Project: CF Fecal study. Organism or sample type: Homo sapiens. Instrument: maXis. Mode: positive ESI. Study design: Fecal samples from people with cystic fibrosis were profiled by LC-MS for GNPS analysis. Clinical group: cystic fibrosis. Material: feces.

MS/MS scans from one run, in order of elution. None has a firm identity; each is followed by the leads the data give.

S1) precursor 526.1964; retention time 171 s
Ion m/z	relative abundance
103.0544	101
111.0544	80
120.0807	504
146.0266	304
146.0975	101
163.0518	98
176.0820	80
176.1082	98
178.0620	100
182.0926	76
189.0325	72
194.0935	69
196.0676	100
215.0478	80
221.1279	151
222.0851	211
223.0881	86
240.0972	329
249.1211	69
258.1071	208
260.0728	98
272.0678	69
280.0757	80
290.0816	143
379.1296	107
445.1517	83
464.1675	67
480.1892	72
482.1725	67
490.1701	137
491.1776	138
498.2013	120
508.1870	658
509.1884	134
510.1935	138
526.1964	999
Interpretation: Precursor loses H2O to 508.1870, CO to 498.2013, CH2O2 to 480.1892. Low-mass fragments fit 120.0807 C8H10N+, 111.0544 C5H7N2O+, 103.0544 C8H7+. Often a marker: 120.0807 (phenylalanine immonium); isomers are possible.

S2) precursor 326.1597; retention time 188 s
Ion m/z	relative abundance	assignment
110.0714	44
111.0435	133	C6H7O2+
112.0464	27
120.0783	43
123.0528	27
137.0214	70
139.0747	45	C8H11O2+ (C8H13NO4 lost)
144.1056	27
165.0546	260	C9H9O3+ (C7H15NO3 lost)
166.0567	85
169.1397	29
183.0636	152
183.1009	28	C10H15O3+ (C6H9NO3 lost)
183.1506	62
197.1262	61
211.1505	27
213.1286	28
214.0974	27
225.1230	46
229.1537	154
230.1541	44
255.1514	29
267.0866	514	C13H15O6+ (C3H9N lost)
268.0901	47
269.0903	30
270.1093	40
286.1580	28
326.1599	999	C16H24NO6+ precursor
Interpretation: Tentative composition C16H24NO6+.

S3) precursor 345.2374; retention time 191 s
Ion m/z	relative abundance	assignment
110.0716	70
120.0840	39
128.1082	45
130.0638	38
130.0845	96
132.1010	60	C6H14NO2+
155.1117	42
156.0999	51
157.0980	32
159.0917	67	C10H11N2+ (C7H22O5 lost)
168.1408	51
170.1149	58
174.1141	32
175.1160	56
180.0963	61
186.1493	999	C10H20NO2+ (C7H13NO3 lost)
187.1071	107	C8H15N2O3+ (C9H18O2 lost)
187.1509	143
188.1315	107	C12H16N2+•
201.1240	34
215.1006	96
229.1170	37
239.1058	49
247.1300	46	C10H19N2O5+ (C7H14 lost)
251.1561	53
345.2376	325	C17H33N2O5+ precursor
Interpretation: Likely formula C17H32N2O5 ([M+H]+, ion C17H33N2O5+). Class: Carboxylic acids and derivatives. This scan alone may not settle the call.

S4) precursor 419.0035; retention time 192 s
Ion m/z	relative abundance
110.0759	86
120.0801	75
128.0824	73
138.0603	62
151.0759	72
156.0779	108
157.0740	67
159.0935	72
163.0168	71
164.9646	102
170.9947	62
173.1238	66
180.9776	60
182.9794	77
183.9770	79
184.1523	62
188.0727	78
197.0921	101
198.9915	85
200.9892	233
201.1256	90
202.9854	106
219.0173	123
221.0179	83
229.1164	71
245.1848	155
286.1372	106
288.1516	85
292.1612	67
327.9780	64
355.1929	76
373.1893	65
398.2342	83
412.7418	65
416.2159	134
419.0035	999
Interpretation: Low-mass fragments fit 151.0759 C9H11O2+, 120.0801 C8H10N+. Often a marker: 120.0801 (phenylalanine immonium); isomers are possible.

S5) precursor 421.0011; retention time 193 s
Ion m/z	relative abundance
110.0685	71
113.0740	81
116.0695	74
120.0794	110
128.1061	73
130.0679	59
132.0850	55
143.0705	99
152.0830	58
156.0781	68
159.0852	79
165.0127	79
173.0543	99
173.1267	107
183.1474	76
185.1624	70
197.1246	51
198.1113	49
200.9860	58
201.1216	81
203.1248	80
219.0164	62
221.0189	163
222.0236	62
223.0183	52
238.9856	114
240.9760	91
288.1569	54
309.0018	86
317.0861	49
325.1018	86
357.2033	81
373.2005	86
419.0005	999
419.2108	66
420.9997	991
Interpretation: Low-mass fragments fit 143.0705 C7H11O3+, 116.0695 C5H10NO2+.

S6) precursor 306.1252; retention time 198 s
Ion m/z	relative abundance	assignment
137.0289	10
138.0576	17
161.0522	8
162.0568	16	C6H9FNO3+ (C9H8N2 lost)
163.0626	8
169.0164	10
177.0812	8
190.0538	24
203.0578	11
205.0408	100	C10H6FN2O2+ (C5H11NO lost)
206.0463	9
217.0412	221	C11H6FN2O2+ (C4H11NO lost)
217.0742	17
218.0486	120	C11H7FN2O2+•
219.0514	16
226.0954	14
227.0686	72
228.0701	12
230.0454	12
231.0564	10
235.0503	23	C11H8FN2O3+ (C4H9N lost)
236.0592	20
240.1125	14
245.0725	31	C13H10FN2O2+ (C2H7NO lost)
250.0378	14
263.0830	13
268.0469	15
268.1079	149
269.1089	23
271.0877	15	C15H12FN2O2+ (H2O + NH3 lost)
286.1187	80	C15H16N3O3+ (HF lost)
287.1250	8
288.1143	347	C15H15FN3O2+ (H2O lost)
289.1175	74
290.1198	7
306.1255	999	C15H17FN3O3+ precursor
Interpretation: Likely NCCNc1cc2c(cc1F)c(=O)c(C(=O)O)cn2C1CC1 (C15H16FN3O3, [M+H]+). Class: Quinolines and derivatives.
Chance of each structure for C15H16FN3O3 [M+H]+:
NCCNc1cc2c(cc1F)c(=O)c(C(=O)O)cn2C1CC1: 72%
other: 28%

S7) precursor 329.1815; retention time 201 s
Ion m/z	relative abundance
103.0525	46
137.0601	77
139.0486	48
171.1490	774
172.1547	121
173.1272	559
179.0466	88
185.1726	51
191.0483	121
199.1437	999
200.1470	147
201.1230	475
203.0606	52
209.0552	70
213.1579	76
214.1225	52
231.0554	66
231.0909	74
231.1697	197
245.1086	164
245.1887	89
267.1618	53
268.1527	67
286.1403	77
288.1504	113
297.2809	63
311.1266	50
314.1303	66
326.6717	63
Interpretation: Tentative formulas, best first: C14H25N4O5+ 0.09.

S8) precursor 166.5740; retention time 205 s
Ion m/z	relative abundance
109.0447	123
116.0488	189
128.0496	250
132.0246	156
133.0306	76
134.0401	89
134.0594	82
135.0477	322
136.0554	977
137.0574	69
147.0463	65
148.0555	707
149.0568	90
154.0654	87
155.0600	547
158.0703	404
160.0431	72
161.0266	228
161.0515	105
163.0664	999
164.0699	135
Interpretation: No annotation.

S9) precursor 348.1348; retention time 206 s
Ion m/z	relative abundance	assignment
110.0731	41
116.0708	47	C5H10NO2+
147.1148	37
175.0675	37
187.1434	44
192.0454	40	C10H7FNO2+ (C7H12N2O2 lost)
193.0403	38	C9H6FN2O2+ (C8H13NO2 lost)
195.0565	56	C9H8FN2O2+ (C8H11NO2 lost)
199.0482	40
205.0391	182
215.0639	77
215.1402	37	C13H17N3+•
218.0502	71
219.0564	47	C11H8FN2O2+ (C6H11NO2 lost)
221.0749	56	C16H10F+ (CH9N3O4 lost)
232.0611	40	C12H10NO4+ (C5H9FN2 lost)
233.0389	51
233.0705	122
238.0161	38
245.0297	52
246.0457	58
247.0525	102
251.0484	42
259.0533	79
261.1044	229	C14H14FN2O2+ (C3H5NO2 lost)
262.1064	97
265.0655	52
304.1449	348	C16H19FN3O2+ (CO2 lost)
305.0976	47
305.1461	108
306.0912	38
330.1221	151
331.1254	36
332.1376	72
346.1573	55
348.1345	999	C17H19FN3O4+ precursor
Interpretation: Tentative composition C17H19FN3O4+.
Chance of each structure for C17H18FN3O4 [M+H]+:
Ofloxacin impurity e, CC1COc2c(N3CCNCC3)c(F)cc3c(=O)c(C(=O)O)cn1c23: 40%
other: 60%

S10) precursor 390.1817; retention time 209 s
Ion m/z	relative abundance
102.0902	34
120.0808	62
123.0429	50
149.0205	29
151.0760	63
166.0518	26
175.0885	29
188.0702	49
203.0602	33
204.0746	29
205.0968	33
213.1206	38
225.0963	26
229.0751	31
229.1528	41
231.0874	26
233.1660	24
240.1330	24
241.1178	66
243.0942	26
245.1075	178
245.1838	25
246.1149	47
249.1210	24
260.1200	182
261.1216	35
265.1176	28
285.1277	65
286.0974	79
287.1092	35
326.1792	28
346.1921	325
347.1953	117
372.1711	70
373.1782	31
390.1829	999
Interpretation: Tentative formulas, best first: C20H25FN3O4+ 0.53. The first would be C20H24FN3O4 as [M+H]+. Under C20H25FN3O4+: fragments: 372.1711 C20H23FN3O3+, 346.1921 C19H25FN3O2+, 286.0974 C15H13FN3O2+, 285.1277 C18H18FO2+, 265.1176 C13H17N2O4+, 260.1200 C14H15FN3O+, 241.1178 C11H17N2O4+, 240.1330 C11H18N3O3+, 188.0702 C11H10NO2+, 102.0902 C5H12NO+. Precursor loses H2O to 372.1711, CO2 to 346.1921.

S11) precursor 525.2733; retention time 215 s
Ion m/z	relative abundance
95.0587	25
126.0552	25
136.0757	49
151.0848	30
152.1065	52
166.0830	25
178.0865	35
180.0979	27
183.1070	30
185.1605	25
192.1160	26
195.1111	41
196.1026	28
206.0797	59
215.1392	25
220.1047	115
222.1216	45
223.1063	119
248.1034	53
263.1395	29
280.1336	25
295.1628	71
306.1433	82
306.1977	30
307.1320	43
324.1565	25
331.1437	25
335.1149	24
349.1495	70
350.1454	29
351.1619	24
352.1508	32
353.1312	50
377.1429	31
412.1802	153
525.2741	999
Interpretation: Low-mass fragments fit 136.0757 C8H10NO+, 126.0552 C6H8NO2+. Often a marker: 136.0757 (tyrosine immonium); isomers are possible.

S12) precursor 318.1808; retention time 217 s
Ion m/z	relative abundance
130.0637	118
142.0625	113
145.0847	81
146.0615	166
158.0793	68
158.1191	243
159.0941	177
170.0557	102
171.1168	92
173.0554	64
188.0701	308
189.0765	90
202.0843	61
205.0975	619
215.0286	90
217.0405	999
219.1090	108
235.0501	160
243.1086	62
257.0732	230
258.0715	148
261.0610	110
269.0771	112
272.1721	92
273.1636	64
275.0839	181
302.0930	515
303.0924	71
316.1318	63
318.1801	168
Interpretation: Tentative composition C17H24N3O3+. Some main peaks are unassigned, so the spectrum may be mixed.

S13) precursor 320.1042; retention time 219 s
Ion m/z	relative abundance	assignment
132.0812	25
158.0760	22
164.0718	21
174.0721	29
189.0827	27
190.0829	33
201.0415	39
201.0836	54
202.0584	19
215.0269	30
217.0411	734	C11H6FN2O2+ (C4H9NO2 lost)
218.0458	42
229.0384	52
229.0772	28
230.0801	21
235.0507	52
240.0993	20
257.0717	207	C14H10FN2O2+ (CH5NO2 lost)
258.0786	54
259.0650	22
261.0547	25
262.0555	23
275.0819	117	C14H12FN2O3+ (CH3NO lost)
302.0946	382	C15H13FN3O3+ (H2O lost)
303.0938	57
304.0898	21
304.1323	19
320.1031	999	C15H15FN3O4+ precursor
Interpretation: Tentatively NC(=O)CNc1cc2c(cc1F)c(=O)c(C(=O)O)cn2C1CC1 (C15H14FN3O4, [M+H]+). Class: Quinolines and derivatives.
Chance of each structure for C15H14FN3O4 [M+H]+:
NC(=O)CNc1cc2c(cc1F)c(=O)c(C(=O)O)cn2C1CC1: 55%
other: 45%

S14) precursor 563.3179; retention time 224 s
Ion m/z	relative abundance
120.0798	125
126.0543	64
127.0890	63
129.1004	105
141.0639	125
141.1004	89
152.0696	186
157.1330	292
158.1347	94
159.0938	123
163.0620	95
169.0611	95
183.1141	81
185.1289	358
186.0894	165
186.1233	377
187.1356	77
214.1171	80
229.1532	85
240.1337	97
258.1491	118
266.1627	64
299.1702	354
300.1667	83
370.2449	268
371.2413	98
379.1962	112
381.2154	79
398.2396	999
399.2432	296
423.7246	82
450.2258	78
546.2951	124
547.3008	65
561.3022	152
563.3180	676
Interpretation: Low-mass fragments fit 120.0798 C8H10N+.

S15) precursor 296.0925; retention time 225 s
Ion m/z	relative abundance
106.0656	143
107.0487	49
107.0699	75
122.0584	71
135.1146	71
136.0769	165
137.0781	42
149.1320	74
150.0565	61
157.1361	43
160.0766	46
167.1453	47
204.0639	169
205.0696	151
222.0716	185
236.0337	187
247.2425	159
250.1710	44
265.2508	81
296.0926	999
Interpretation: Tentative formulas, best first: C12H19NNaO4S+ 0.09. Low-mass fragments fit 107.0699 C4H11O3+, 106.0656 C7H8N+.

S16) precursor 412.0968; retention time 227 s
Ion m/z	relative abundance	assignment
231.0568	98	C12H8FN2O2+ (C5H11NO4S lost)
312.1360	21
314.1301	276	C17H17FN3O2+ (H2O4S lost)
315.1324	40
332.1415	999	C17H19FN3O3+ (piece *N1CCN(c2cc3c(cc2F)c(=O)c(C(=O)O)cn3C2CC2)CC1)
333.1439	153
412.0975	75	C17H19FN3O6S+ precursor
Interpretation: Likely sulfociprofloxacin, O=C(O)c1cn(C2CC2)c2cc(N3CCN(S(=O)(=O)O)CC3)c(F)cc2c1=O (C17H18FN3O6S, [M+H]+). Class: Quinolines and derivatives.
Chance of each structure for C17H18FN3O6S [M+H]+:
sulfociprofloxacin, O=C(O)c1cn(C2CC2)c2cc(N3CCN(S(=O)(=O)O)CC3)c(F)cc2c1=O: 77%
other: 23%
